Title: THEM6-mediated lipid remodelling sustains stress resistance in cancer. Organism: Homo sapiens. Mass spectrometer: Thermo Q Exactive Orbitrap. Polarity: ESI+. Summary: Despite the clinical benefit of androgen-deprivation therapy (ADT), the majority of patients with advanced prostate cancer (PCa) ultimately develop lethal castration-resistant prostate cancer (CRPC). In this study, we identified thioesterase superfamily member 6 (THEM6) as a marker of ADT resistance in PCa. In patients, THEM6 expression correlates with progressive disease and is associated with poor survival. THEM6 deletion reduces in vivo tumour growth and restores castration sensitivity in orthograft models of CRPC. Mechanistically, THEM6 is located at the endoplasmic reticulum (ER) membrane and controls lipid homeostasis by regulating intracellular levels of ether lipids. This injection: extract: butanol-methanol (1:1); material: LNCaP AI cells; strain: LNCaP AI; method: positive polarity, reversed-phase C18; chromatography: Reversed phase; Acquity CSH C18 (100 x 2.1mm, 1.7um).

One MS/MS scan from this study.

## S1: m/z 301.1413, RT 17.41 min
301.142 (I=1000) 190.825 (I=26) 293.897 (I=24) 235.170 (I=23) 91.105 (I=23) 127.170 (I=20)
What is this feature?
Ion formula probably C16H22NaO4+.
